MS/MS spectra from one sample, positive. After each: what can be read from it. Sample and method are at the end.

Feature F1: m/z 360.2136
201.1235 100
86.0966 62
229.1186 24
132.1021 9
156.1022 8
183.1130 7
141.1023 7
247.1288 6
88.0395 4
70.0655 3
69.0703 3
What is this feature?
Tentatively Asp-Leu-Ile, CCC(C)C(NC(=O)C(CC(C)C)NC(=O)C(N)CC(=O)O)C(=O)O or a related isomer (C16H29N3O6, [M+H]+). Class: Polypeptides. tR 4.0 min.
Peaks: 86.0966 C5H12N+; 132.1021 C6H14NO2+; 141.1023 C7H13N2O+; 156.1022 C8H14NO2+; 183.1130 C9H15N2O2+ loss of C7H15NO4; 201.1235 C9H17N2O3+ loss of C7H13NO3; 229.1186 C10H17N2O4+ loss of C6H13NO2; 247.1288 C10H19N2O5+ loss of C6H11NO
Chance of each structure for C16H29N3O6 [M+H]+: Asp-Ile-Ile, CCC(C)C(NC(=O)C(NC(=O)C(N)CC(=O)O)C(C)CC)C(=O)O 0.11; Asp-Leu-Ile, CCC(C)C(NC(=O)C(CC(C)C)NC(=O)C(N)CC(=O)O)C(=O)O 0.08; Asp-Leu-Leu, CC(C)CC(NC(=O)C(CC(C)C)NC(=O)C(N)CC(=O)O)C(=O)O 0.07; Asp-Ile-Leu, CCC(C)C(NC(=O)C(N)CC(=O)O)C(=O)NC(CC(C)C)C(=O)O 0.07; not listed 0.67

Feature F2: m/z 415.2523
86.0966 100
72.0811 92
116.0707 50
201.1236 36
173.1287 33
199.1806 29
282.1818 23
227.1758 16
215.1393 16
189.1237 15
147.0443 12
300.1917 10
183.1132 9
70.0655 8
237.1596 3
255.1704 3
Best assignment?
Fragments with one fitting formula: 173.1287 C8H17N2O2+, 116.0707 C5H10NO2+, 86.0966 C5H12N+, 72.0811 C4H10N+, 70.0655 C4H8N+. Possible markers: 86.0966 (leucine or isoleucine immonium). tR 4.0 min.

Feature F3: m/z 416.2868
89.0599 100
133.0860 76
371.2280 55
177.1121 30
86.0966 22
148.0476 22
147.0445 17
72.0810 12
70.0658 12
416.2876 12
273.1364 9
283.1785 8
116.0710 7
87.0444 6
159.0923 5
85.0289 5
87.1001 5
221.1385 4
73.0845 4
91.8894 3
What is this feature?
Ion formula probably C18H42NO9+. Class: Organooxygen compounds. tR 4.1 min.
Peaks: 85.0289 C4H5O2+; 87.0444 C4H7O2+; 89.0599 C4H9O2+; 133.0860 C6H13O3+; 147.0445 C9H7O2+; 177.1121 C8H17O4+; 221.1385 C10H21O5+ loss of C8H21NO4; 371.2280 C16H35O9+ loss of C2H7N; 416.2876 precursor

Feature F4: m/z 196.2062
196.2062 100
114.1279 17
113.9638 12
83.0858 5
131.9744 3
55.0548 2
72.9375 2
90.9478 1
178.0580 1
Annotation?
Likely N,N-Dicyclohexylmethylamine, CN(C1CCCCC1)C1CCCCC1 (C13H25N, [M+H]+). Class: Organonitrogen compounds. tR 4.2 min.
Peaks: 55.0548 C4H7+ loss of C9H19N; 83.0858 C6H11+ loss of C7H15N; 114.1279 C7H16N+ loss of C6H10; 196.2062 precursor
Chance of each structure for C13H25N [M+H]+: N,N-Dicyclohexylmethylamine, CN(C1CCCCC1)C1CCCCC1 0.79; N-hept-6-enylcyclohexanamine, C=CCCCCCNC1CCCCC1 0.10; not listed 0.11

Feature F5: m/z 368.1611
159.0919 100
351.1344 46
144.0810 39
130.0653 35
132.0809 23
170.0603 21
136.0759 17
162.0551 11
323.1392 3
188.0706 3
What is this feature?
[M+H]+ of C20H21N3O4; probably Tryptophyltyrosine, NC(Cc1c[nH]c2ccccc12)C(=O)NC(Cc1ccc(O)cc1)C(=O)O or a near isomer. Class: Carboxylic acids and derivatives. tR 3.9 min.
Peaks: 130.0653 C9H8N+; 132.0809 C9H10N+; 136.0759 C8H10NO+; 144.0810 C10H10N+; 159.0919 C10H11N2+; 162.0551 C9H8NO2+; 170.0603 C11H8NO+ loss of C9H14N2O3; 351.1344 C20H19N2O4+ loss of NH3
Chance of each structure for C20H21N3O4 [M+H]+: Tryptophyltyrosine, NC(Cc1c[nH]c2ccccc12)C(=O)NC(Cc1ccc(O)cc1)C(=O)O 0.72; YW dipeptide, NC(Cc1ccc(O)cc1)C(=O)NC(Cc1c[nH]c2ccccc12)C(=O)O 0.04; not listed 0.24

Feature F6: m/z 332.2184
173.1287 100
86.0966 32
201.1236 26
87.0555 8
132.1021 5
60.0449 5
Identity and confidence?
Tentatively Ser-Ile-Leu, CCC(C)C(NC(=O)C(N)CO)C(=O)NC(CC(C)C)C(=O)O or a related isomer (C15H29N3O5, [M+H]+). Class: Carboxylic acids and derivatives. tR 3.8 min.
Peaks: 60.0449 C2H6NO+; 86.0966 C5H12N+; 87.0555 C3H7N2O+; 132.1021 C6H14NO2+; 173.1287 C8H17N2O2+ loss of C7H13NO3; 201.1236 C9H17N2O3+ loss of C6H13NO2
Chance of each structure for C15H29N3O5 [M+H]+: Ser-Ile-Ile, CCC(C)C(NC(=O)C(NC(=O)C(N)CO)C(C)CC)C(=O)O 0.16; Ser-Ile-Leu, CCC(C)C(NC(=O)C(N)CO)C(=O)NC(CC(C)C)C(=O)O 0.10; Ser-Leu-Leu, CC(C)CC(NC(=O)C(CC(C)C)NC(=O)C(N)CO)C(=O)O 0.04; Ser-Leu-Ile, CCC(C)C(NC(=O)C(CC(C)C)NC(=O)C(N)CO)C(=O)O 0.04; not listed 0.66

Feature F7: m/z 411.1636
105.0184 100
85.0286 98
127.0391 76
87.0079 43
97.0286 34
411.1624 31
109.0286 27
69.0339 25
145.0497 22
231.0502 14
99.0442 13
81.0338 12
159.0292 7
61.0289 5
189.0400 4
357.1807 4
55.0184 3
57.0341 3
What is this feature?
Tentatively 12:4+3O fatty acyl hexoside, O=C(O)CC1CCC(=O)C1CC=CCCOC1OC(CO)C(O)C(O)C1O or a related isomer (C18H28O9, [M+Na]+). Class: Fatty Acyls. This ion alone may not settle the call. tR 4.2 min.
Peaks: 61.0289 C2H5O2+; 69.0339 C4H5O+; 81.0338 C5H5O+; 85.0286 C4H5O2+; 87.0079 C3H3O3+; 97.0286 C5H5O2+; 99.0442 C5H7O2+; 105.0184 C3H5O4+; 109.0286 C6H5O2+; 127.0391 C6H7O3+; 145.0497 C6H9O4+; 159.0292 C6H7O5+; 231.0502 C9H11O7+ loss of C9H17NaO2; 411.1624 precursor

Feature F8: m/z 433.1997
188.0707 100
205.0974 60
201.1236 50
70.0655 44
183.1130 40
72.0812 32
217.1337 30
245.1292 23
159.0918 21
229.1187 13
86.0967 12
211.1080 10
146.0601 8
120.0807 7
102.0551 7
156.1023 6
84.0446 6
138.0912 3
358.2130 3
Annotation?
Candidate ion formulas, none certain: C20H26FN6O4+ (score 0.10, explains 100%). Fragments with one fitting formula: 159.0918 C10H11N2+, 156.1023 C8H14NO2+, 120.0807 C8H10N+, 102.0551 C4H8NO2+, 86.0967 C5H12N+, 84.0446 C4H6NO+, 72.0812 C4H10N+, 70.0655 C4H8N+. Possible markers: 159.0918 (tryptophan immonium), 70.0655 (proline immonium). tR 4.1 min.

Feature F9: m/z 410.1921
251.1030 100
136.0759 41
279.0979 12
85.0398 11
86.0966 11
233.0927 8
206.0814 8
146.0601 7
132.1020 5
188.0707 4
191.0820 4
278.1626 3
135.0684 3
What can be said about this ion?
Tentatively Asp-Tyr-Ile, CCC(C)C(NC(=O)C(Cc1ccc(O)cc1)NC(=O)C(N)CC(=O)O)C(=O)O or a related isomer (C19H27N3O7, [M+H]+). Class: Polypeptides. tR 3.9 min.
Peaks: 85.0398 C3H5N2O+; 86.0966 C5H12N+; 132.1020 C6H14NO2+; 136.0759 C8H10NO+; 146.0601 C9H8NO+; 188.0707 C11H10NO2+; 191.0820 C10H11N2O2+; 206.0814 C11H12NO3+; 233.0927 C12H13N2O3+ loss of C7H15NO4; 251.1030 C12H15N2O4+ loss of C7H13NO3; 279.0979 C13H15N2O5+ loss of C6H13NO2
Chance of each structure for C19H27N3O7 [M+H]+: Asp-Tyr-Leu, CC(C)CC(NC(=O)C(Cc1ccc(O)cc1)NC(=O)C(N)CC(=O)O)C(=O)O 0.27; Asp-Tyr-Ile, CCC(C)C(NC(=O)C(Cc1ccc(O)cc1)NC(=O)C(N)CC(=O)O)C(=O)O 0.17; not listed 0.56

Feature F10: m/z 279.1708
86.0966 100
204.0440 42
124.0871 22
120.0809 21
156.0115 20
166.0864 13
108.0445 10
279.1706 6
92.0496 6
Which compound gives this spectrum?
Tentatively H-Ile-Phe, CCC(C)C(N)C(=O)NC(Cc1ccccc1)C(=O)O or a related isomer (C15H22N2O3, [M+H]+). Class: Carboxylic acids and derivatives. tR 4.0 min.
Peaks: 86.0966 C5H12N+ loss of C10H11NO3; 92.0496 C6H6N+ loss of C9H17NO3; 108.0445 C6H6NO+ loss of C9H17NO2; 120.0809 C8H10N+ loss of C7H13NO3; 166.0864 C9H12NO2+ loss of C6H11NO; 279.1706 precursor
Chance of each structure for C15H22N2O3 [M+H]+: H-Ile-Phe, CCC(C)C(N)C(=O)NC(Cc1ccccc1)C(=O)O 0.27; H-Leu-Phe-OH, CC(C)CC(N)C(=O)NC(Cc1ccccc1)C(=O)O 0.07; not listed 0.66

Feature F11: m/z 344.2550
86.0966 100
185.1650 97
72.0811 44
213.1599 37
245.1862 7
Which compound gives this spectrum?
Tentatively Val-Leu-Ile, CCC(C)C(NC(=O)C(CC(C)C)NC(=O)C(N)C(C)C)C(=O)O or a related isomer (C17H33N3O4, [M+H]+). Class: Polypeptides. tR 4.0 min.
Peaks: 72.0811 C4H10N+; 86.0966 C5H12N+; 185.1650 C10H21N2O+ loss of C7H13NO3; 213.1599 C11H21N2O2+ loss of C6H13NO2; 245.1862 C12H25N2O3+ loss of C5H9NO
Chance of each structure for C17H33N3O4 [M+H]+: Val-Ile-Ile, CCC(C)C(NC(=O)C(NC(=O)C(N)C(C)C)C(C)CC)C(=O)O 0.06; Val-Ile-Leu, CCC(C)C(NC(=O)C(N)C(C)C)C(=O)NC(CC(C)C)C(=O)O 0.04; Val-Leu-Ile, CCC(C)C(NC(=O)C(CC(C)C)NC(=O)C(N)C(C)C)C(=O)O 0.03; not listed 0.87

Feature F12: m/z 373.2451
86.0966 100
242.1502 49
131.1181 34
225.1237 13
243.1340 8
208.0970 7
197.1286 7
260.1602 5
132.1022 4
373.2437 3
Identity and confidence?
Tentatively Gln-Leu-Ile, CCC(C)C(NC(=O)C(CC(C)C)NC(=O)C(N)CCC(N)=O)C(=O)O or a related isomer (C17H32N4O5, [M+H]+). tR 4.1 min.
Peaks: 86.0966 C5H12N+; 131.1181 C6H15N2O+; 132.1022 C6H14NO2+; 197.1286 C10H17N2O2+ loss of C7H16N2O3; 225.1237 C11H17N2O3+ loss of C6H16N2O2; 242.1502 C11H20N3O3+ loss of C6H13NO2; 243.1340 C11H19N2O4+ loss of C6H14N2O; 260.1602 C11H22N3O4+ loss of C6H11NO; 373.2437 precursor

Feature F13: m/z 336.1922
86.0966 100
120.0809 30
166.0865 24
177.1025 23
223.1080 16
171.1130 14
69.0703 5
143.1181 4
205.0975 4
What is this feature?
Tentatively Ile-Gly-Phe, CCC(C)C(N)C(=O)NCC(=O)NC(Cc1ccccc1)C(=O)O or a related isomer (C17H25N3O4, [M+H]+). Class: Polypeptides. tR 4.2 min.
Peaks: 69.0703 C5H9+; 86.0966 C5H12N+; 120.0809 C8H10N+; 143.1181 C7H15N2O+ loss of C10H11NO3; 166.0865 C9H12NO2+ loss of C8H14N2O2; 171.1130 C8H15N2O2+ loss of C9H11NO2; 177.1025 C10H13N2O+ loss of C7H13NO3; 223.1080 C11H15N2O3+ loss of C6H11NO
Chance of each structure for C17H25N3O4 [M+H]+: Ile-Gly-Phe, CCC(C)C(N)C(=O)NCC(=O)NC(Cc1ccccc1)C(=O)O 0.61; Leu-Gly-Phe, CC(C)CC(N)C(=O)NCC(=O)NC(Cc1ccccc1)C(=O)O 0.15; not listed 0.24

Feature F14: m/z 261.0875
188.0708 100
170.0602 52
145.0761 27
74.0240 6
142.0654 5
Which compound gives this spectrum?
Likely O=C(O)C1Cc2c([nH]c3ccccc23)C(C(=O)O)N1 (C13H12N2O4, [M+H]+). tR 4.0 min.
Peaks: 74.0240 C2H4NO2+ loss of C11H9NO2; 142.0654 C10H8N+ loss of C3H5NO4; 145.0761 C9H9N2+ loss of C4H4O4; 170.0602 C11H8NO+ loss of C2H5NO3; 188.0708 C11H10NO2+ loss of C2H3NO2
Chance of each structure for C13H12N2O4 [M+H]+: O=C(O)C1Cc2c([nH]c3ccccc23)C(C(=O)O)N1 0.73; not listed 0.27

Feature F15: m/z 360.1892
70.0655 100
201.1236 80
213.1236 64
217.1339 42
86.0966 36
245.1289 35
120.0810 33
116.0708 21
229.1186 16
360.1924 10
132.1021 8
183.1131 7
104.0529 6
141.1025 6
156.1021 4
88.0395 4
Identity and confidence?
Fragments with one fitting formula: 141.1025 C7H13N2O+, 132.1021 C6H14NO2+, 120.0810 C8H10N+, 116.0708 C5H10NO2+, 86.0966 C5H12N+, 70.0655 C4H8N+. Possible markers: 120.0810 (phenylalanine immonium), 86.0966 (leucine or isoleucine immonium), 70.0655 (proline immonium). tR 4.2 min.

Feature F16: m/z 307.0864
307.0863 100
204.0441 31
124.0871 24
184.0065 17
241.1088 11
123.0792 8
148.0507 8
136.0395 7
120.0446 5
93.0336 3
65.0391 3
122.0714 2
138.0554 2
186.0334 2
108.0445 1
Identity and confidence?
Likely Cc1cc(C)nc(NS(=O)(=O)c2ccc(NC=O)cc2)n1 (C13H14N4O3S, [M+H]+). Class: Benzene and substituted derivatives. tR 4.2 min.
Peaks: 65.0391 C5H5+; 93.0336 C6H5O+; 108.0445 C6H6NO+ loss of C7H9N3O2S; 120.0446 C7H6NO+ loss of C6H9N3O2S; 122.0714 C6H8N3+ loss of C7H7NO3S; 123.0792 C6H9N3+•; 124.0871 C6H10N3+ loss of C7H5NO3S; 136.0395 C7H6NO2+ loss of C6H9N3OS; 138.0554 C7H8NO2+ loss of C6H7N3OS; 148.0507 C7H6N3O+ loss of C6H9NO2S; 184.0065 C7H6NO3S+ loss of C6H9N3; 186.0334 C6H8N3O2S+ loss of C7H7NO; 204.0441 C6H10N3O3S+ loss of C7H5N; 241.1088 C13H13N4O+ loss of H2O2S; 307.0863 precursor
Chance of each structure for C13H14N4O3S [M+H]+: Cc1cc(C)nc(NS(=O)(=O)c2ccc(NC=O)cc2)n1 0.73; not listed 0.27

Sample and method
Acquired on: Q Exactive
Study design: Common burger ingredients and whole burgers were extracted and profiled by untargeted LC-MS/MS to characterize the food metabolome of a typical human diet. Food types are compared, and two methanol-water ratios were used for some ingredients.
Run details: method: reverse phase C18, positive ESI, Q Exactive; extract: methanol-water 1:1; material: Tomato
Title: Burger ingredients common human diet
